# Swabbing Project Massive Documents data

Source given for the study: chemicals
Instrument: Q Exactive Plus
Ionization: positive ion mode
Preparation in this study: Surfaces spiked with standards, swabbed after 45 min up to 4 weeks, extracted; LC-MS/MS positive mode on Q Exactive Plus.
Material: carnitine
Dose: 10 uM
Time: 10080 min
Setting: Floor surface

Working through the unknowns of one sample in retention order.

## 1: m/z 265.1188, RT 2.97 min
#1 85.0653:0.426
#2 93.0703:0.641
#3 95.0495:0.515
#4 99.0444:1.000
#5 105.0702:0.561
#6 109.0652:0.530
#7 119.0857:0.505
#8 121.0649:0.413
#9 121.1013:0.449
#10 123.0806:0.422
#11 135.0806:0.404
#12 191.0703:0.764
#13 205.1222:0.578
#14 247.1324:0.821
[M+H]+ of C13H16N2O4, probably Phenylacetylglutamine, NC(=O)CCC(NC(=O)Cc1ccccc1)C(=O)O. This scan alone may not settle the call.
Peak assignments: 85.0653 C5H9O+ loss of C8H8N2O3; 93.0703 C7H9+ (piece *Cc1ccccc1); 95.0495 C6H7O+ loss of C7H10N2O3; 99.0444 C5H7O2+ loss of C8H10N2O2; 105.0702 C8H9+ loss of C5H8N2O4; 109.0652 C7H9O+ loss of C6H8N2O3; 119.0857 C9H11+ loss of C4H6N2O4; 121.0649 C8H9O+ (piece *C(=O)Cc1ccccc1); 135.0806 C9H11O+ loss of C4H6N2O3; 191.0703 C11H11O3+ loss of C2H6N2O
Possible structures for C13H16N2O4 [M+H]+ (probability): 0.75 Phenylacetylglutamine, NC(=O)CCC(NC(=O)Cc1ccccc1)C(=O)O; 0.25 not listed

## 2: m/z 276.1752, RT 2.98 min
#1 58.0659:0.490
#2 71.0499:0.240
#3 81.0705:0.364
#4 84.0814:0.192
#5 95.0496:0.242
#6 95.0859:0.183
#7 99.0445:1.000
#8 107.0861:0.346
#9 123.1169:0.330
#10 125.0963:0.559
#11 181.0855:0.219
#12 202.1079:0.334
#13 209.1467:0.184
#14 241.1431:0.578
Fragments with one fitting formula: 123.1169 C9H15+, 95.0859 C7H11+, 84.0814 C5H10N+, 81.0705 C6H9+, 71.0499 C4H7O+, 58.0659 C3H8N+.

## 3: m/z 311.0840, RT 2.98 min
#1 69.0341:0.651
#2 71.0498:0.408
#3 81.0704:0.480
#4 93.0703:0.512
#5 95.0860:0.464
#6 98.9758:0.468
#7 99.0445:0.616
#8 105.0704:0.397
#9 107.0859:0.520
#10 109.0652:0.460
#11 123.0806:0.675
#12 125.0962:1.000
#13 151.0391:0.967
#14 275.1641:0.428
Fragments with one fitting formula: 107.0859 C8H11+, 105.0704 C8H9+, 95.0860 C7H11+, 93.0703 C7H9+, 81.0704 C6H9+, 71.0498 C4H7O+, 69.0341 C4H5O+. Formula candidates: C18H16O3P+ (78% of fragment height).

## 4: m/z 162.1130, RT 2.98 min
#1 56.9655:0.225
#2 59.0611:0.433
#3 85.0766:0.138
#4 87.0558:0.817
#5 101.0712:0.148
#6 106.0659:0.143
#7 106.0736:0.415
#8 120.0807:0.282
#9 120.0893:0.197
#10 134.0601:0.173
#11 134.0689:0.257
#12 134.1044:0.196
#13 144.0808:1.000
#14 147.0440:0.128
Ion formula probably C7H16NO3+. Much of the strong signal is not assigned to this ion.

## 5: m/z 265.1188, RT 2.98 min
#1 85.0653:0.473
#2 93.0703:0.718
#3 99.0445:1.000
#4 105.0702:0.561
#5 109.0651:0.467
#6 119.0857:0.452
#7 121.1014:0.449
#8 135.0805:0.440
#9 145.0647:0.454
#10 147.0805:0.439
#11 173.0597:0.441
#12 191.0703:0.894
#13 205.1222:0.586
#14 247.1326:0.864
[M+H]+ of C13H16N2O4, probably Phenylacetylglutamine, NC(=O)CCC(NC(=O)Cc1ccccc1)C(=O)O. Class: Carboxylic acids and derivatives. This scan alone may not settle the call.
Peak assignments: 85.0653 C5H9O+ loss of C8H8N2O3; 93.0703 C7H9+ (piece *Cc1ccccc1); 99.0445 C5H7O2+ loss of C8H10N2O2; 105.0702 C8H9+ loss of C5H8N2O4; 109.0651 C7H9O+ loss of C6H8N2O3; 119.0857 C9H11+ loss of C4H6N2O4; 135.0805 C9H11O+ loss of C4H6N2O3; 145.0647 C10H9O+ loss of C3H8N2O3; 147.0805 C10H11O+ loss of C3H6N2O3; 173.0597 C11H9O2+ loss of C2H8N2O2; 191.0703 C11H11O3+ loss of C2H6N2O
Possible structures for C13H16N2O4 [M+H]+ (probability): 0.75 Phenylacetylglutamine, NC(=O)CCC(NC(=O)Cc1ccccc1)C(=O)O; 0.25 not listed

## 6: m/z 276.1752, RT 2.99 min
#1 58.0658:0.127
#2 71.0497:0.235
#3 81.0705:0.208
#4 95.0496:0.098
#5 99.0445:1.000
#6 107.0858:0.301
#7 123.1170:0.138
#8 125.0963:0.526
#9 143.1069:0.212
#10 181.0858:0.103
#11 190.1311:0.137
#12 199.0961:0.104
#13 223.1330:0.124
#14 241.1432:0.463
Fragments with one fitting formula: 123.1170 C9H15+, 81.0705 C6H9+, 71.0497 C4H7O+, 58.0658 C3H8N+.

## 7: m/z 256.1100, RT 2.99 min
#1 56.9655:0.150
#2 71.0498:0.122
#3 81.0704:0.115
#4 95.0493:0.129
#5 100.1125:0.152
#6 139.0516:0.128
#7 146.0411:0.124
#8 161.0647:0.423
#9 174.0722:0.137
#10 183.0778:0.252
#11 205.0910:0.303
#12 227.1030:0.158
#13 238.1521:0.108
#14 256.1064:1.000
Fragments with one fitting formula: 100.1125 C6H14N+, 81.0704 C6H9+, 71.0498 C4H7O+.

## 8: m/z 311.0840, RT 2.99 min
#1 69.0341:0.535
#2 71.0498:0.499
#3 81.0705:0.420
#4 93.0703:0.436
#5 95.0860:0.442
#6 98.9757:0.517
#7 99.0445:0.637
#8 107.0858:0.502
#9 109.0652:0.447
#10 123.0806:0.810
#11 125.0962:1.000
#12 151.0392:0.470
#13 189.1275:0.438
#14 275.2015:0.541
Formula candidates: C18H16O3P+ (85% of fragment height). If right, neutral C18H15O3P, [M+H]+. Assuming C18H16O3P+: peaks explained: 107.0858 C8H11+, 93.0703 C7H9+, 81.0705 C6H9+.

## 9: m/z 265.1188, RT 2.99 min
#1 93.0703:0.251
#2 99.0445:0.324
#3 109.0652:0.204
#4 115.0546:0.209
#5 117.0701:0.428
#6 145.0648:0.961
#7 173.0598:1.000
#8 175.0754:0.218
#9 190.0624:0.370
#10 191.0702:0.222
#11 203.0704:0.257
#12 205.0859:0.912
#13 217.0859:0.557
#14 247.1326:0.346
Ion formula probably C13H17N2O4+.
Peak assignments: 93.0703 C7H9+ loss of C6H8N2O4; 99.0445 C5H7O2+ loss of C8H10N2O2; 109.0652 C7H9O+ loss of C6H8N2O3; 115.0546 C9H7+ loss of C4H10N2O4; 117.0701 C9H9+ loss of C4H8N2O4; 145.0648 C10H9O+ loss of C3H8N2O3; 173.0598 C11H9O2+ loss of C2H8N2O2; 175.0754 C11H11O2+ loss of C2H6N2O2; 190.0624 C11H10O3+•; 191.0702 C11H11O3+ loss of C2H6N2O; 203.0704 C12H11O3+ loss of CH6N2O; 205.0859 C12H13O3+ loss of CH4N2O

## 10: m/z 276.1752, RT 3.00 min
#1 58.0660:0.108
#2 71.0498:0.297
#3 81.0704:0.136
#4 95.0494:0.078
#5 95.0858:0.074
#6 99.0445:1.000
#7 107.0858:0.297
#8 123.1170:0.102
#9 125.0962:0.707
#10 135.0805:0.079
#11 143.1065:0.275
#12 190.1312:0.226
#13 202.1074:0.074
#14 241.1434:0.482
Fragments with one fitting formula: 123.1170 C9H15+, 95.0858 C7H11+, 81.0704 C6H9+, 71.0498 C4H7O+, 58.0660 C3H8N+.

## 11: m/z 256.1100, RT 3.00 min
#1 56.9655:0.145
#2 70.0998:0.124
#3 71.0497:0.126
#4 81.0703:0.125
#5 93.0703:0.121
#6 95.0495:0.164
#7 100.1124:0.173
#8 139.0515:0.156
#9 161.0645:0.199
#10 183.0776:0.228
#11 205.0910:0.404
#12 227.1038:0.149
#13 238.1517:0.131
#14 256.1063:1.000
Fragments with one fitting formula: 100.1124 C6H14N+, 93.0703 C7H9+, 81.0703 C6H9+, 71.0497 C4H7O+.

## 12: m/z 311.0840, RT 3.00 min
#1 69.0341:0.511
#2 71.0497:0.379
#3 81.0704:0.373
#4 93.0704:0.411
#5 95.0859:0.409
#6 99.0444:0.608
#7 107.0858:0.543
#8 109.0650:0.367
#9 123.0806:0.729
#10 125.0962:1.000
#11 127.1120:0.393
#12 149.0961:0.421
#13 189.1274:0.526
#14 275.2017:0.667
Fragments with one fitting formula: 107.0858 C8H11+, 95.0859 C7H11+, 93.0704 C7H9+, 81.0704 C6H9+, 71.0497 C4H7O+, 69.0341 C4H5O+.

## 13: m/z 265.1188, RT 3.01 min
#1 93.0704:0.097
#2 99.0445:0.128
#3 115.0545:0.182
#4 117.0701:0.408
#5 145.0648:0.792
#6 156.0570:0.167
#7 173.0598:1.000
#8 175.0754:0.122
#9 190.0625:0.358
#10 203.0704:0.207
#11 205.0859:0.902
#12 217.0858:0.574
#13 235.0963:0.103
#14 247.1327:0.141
C13H17N2O4+; most likely C13H16N2O4 as [M+H]+. No structure assigned.
Peak assignments: 93.0704 C7H9+ loss of C6H8N2O4; 99.0445 C5H7O2+ loss of C8H10N2O2; 115.0545 C9H7+ loss of C4H10N2O4; 117.0701 C9H9+ loss of C4H8N2O4; 145.0648 C10H9O+ loss of C3H8N2O3; 156.0570 C11H8O+•; 173.0598 C11H9O2+ loss of C2H8N2O2; 175.0754 C11H11O2+ loss of C2H6N2O2; 190.0625 C11H10O3+•; 203.0704 C12H11O3+ loss of CH6N2O; 205.0859 C12H13O3+ loss of CH4N2O

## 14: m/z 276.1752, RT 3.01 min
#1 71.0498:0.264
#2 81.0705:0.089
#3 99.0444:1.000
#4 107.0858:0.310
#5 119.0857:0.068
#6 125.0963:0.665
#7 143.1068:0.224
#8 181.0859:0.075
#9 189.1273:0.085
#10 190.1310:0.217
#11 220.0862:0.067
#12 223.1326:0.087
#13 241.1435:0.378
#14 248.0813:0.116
Fragments with one fitting formula: 119.0857 C9H11+, 81.0705 C6H9+, 71.0498 C4H7O+.

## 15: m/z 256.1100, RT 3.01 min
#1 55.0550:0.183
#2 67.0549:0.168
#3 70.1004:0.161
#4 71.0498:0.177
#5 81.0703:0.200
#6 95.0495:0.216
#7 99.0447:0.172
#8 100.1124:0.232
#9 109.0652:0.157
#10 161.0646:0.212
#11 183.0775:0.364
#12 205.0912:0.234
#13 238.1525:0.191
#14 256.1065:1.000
Fragments with one fitting formula: 100.1124 C6H14N+, 99.0447 C5H7O2+, 81.0703 C6H9+, 71.0498 C4H7O+, 67.0549 C5H7+, 55.0550 C4H7+.

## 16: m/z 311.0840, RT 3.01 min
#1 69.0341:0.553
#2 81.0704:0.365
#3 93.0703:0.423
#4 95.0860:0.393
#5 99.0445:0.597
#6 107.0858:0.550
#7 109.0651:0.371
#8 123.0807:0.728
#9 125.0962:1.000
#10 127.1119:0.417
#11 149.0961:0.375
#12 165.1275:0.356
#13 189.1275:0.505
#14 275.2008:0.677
Fragments with one fitting formula: 107.0858 C8H11+, 95.0860 C7H11+, 93.0703 C7H9+, 81.0704 C6H9+, 69.0341 C4H5O+.

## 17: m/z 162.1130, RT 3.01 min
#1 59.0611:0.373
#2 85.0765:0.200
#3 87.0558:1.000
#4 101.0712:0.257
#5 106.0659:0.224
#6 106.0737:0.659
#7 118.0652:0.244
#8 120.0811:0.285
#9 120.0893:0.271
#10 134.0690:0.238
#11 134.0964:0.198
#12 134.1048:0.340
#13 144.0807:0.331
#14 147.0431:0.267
Ion formula probably C7H16NO3+. Much of the strong signal is not assigned to this ion.

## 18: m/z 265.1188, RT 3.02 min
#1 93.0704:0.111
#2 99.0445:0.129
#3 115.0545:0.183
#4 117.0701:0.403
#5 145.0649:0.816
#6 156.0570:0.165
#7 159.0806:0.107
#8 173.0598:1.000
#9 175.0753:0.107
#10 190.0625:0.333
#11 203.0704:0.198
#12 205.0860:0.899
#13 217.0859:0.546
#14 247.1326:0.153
C13H17N2O4+; most likely C13H16N2O4 as [M+H]+. No structure assigned.
Peak assignments: 93.0704 C7H9+ loss of C6H8N2O4; 99.0445 C5H7O2+ loss of C8H10N2O2; 115.0545 C9H7+ loss of C4H10N2O4; 117.0701 C9H9+ loss of C4H8N2O4; 145.0649 C10H9O+ loss of C3H8N2O3; 156.0570 C11H8O+•; 159.0806 C11H11O+ loss of C2H6N2O3; 173.0598 C11H9O2+ loss of C2H8N2O2; 175.0753 C11H11O2+ loss of C2H6N2O2; 190.0625 C11H10O3+•; 203.0704 C12H11O3+ loss of CH6N2O; 205.0860 C12H13O3+ loss of CH4N2O

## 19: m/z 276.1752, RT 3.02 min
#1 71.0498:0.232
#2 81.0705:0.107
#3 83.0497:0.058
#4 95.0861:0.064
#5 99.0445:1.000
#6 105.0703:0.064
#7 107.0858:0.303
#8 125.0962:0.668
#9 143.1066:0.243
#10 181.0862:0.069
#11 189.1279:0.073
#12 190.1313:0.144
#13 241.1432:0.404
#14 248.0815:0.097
Ion formula probably C20H22N+. The call may need more than this one scan. Much of the strong signal is not assigned to this ion.

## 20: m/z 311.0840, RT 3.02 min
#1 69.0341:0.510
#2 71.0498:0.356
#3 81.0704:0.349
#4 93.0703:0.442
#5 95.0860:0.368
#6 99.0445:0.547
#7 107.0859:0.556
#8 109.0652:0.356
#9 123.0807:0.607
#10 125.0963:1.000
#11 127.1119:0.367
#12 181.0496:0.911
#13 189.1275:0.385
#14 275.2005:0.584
Fragments with one fitting formula: 107.0859 C8H11+, 95.0860 C7H11+, 93.0703 C7H9+, 81.0704 C6H9+, 71.0498 C4H7O+, 69.0341 C4H5O+.

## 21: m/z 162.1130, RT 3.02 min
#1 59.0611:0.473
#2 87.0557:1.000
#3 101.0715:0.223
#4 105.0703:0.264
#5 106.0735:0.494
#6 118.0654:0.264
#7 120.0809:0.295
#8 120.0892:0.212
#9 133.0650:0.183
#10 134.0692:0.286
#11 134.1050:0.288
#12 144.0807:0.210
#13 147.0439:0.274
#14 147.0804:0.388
The ion is C7H16NO3+. Much of the strong signal is not assigned to this ion.

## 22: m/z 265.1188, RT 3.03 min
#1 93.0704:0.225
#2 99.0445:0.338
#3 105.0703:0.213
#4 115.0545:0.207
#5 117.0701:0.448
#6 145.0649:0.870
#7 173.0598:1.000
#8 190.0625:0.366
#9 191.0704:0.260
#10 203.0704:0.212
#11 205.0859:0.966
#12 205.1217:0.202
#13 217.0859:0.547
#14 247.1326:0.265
Ion formula probably C13H17N2O4+.
Peak assignments: 93.0704 C7H9+ loss of C6H8N2O4; 99.0445 C5H7O2+ loss of C8H10N2O2; 105.0703 C8H9+ loss of C5H8N2O4; 115.0545 C9H7+ loss of C4H10N2O4; 117.0701 C9H9+ loss of C4H8N2O4; 145.0649 C10H9O+ loss of C3H8N2O3; 173.0598 C11H9O2+ loss of C2H8N2O2; 190.0625 C11H10O3+•; 191.0704 C11H11O3+ loss of C2H6N2O; 203.0704 C12H11O3+ loss of CH6N2O; 205.0859 C12H13O3+ loss of CH4N2O

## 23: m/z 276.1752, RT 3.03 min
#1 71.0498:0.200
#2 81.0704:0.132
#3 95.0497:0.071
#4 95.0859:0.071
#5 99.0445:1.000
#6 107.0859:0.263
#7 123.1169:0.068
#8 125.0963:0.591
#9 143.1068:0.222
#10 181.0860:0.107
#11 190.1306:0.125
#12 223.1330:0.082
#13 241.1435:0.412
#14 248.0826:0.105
Fragments with one fitting formula: 123.1169 C9H15+, 95.0859 C7H11+, 81.0704 C6H9+, 71.0498 C4H7O+.

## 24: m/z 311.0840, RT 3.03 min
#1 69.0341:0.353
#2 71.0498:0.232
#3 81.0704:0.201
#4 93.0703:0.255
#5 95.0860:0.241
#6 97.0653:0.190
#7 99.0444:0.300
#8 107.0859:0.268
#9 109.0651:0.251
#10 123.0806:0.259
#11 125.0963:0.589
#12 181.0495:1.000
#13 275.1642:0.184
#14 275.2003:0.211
Fragments with one fitting formula: 107.0859 C8H11+, 95.0860 C7H11+, 93.0703 C7H9+, 81.0704 C6H9+, 71.0498 C4H7O+, 69.0341 C4H5O+.

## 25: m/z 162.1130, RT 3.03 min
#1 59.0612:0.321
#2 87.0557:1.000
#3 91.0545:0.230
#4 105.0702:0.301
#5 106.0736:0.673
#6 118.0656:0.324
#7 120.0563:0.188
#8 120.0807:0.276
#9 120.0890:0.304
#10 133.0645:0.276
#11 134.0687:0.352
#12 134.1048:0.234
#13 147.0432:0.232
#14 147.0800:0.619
The ion is C7H16NO3+. Much of the strong signal is not assigned to this ion.

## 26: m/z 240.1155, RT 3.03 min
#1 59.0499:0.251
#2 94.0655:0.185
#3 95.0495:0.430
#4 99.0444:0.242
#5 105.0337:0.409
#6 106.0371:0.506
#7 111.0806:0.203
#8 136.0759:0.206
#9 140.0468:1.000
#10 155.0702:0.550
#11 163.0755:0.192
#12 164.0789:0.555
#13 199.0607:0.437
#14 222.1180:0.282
Fragments with one fitting formula: 94.0655 C6H8N+, 59.0499 C3H7O+.

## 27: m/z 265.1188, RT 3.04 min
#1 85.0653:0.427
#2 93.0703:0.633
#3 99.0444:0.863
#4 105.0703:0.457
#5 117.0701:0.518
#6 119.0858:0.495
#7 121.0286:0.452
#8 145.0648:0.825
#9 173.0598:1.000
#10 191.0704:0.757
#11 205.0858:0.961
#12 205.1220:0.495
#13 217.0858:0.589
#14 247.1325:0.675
Ion formula probably C13H17N2O4+.
Peak assignments: 85.0653 C5H9O+ loss of C8H8N2O3; 93.0703 C7H9+ loss of C6H8N2O4; 99.0444 C5H7O2+ loss of C8H10N2O2; 105.0703 C8H9+ loss of C5H8N2O4; 117.0701 C9H9+ loss of C4H8N2O4; 119.0858 C9H11+ loss of C4H6N2O4; 121.0286 C7H5O2+ loss of C6H12N2O2; 145.0648 C10H9O+ loss of C3H8N2O3; 173.0598 C11H9O2+ loss of C2H8N2O2; 191.0704 C11H11O3+ loss of C2H6N2O; 205.0858 C12H13O3+ loss of CH4N2O

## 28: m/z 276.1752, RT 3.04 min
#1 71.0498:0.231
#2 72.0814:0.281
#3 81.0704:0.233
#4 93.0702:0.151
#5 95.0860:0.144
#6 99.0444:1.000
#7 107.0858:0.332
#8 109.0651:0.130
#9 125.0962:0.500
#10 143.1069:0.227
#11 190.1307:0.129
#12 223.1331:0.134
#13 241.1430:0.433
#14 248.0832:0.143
Ion formula probably C20H22N+. The call may need more than this one scan. Much of the strong signal is not assigned to this ion.

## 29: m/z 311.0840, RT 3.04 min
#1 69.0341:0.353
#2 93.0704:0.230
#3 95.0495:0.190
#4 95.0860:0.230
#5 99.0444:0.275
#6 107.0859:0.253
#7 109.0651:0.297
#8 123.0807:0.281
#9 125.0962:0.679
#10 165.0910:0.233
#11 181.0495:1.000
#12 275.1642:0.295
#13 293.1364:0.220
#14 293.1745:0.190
Fragments with one fitting formula: 107.0859 C8H11+, 95.0860 C7H11+, 93.0704 C7H9+, 69.0341 C4H5O+.
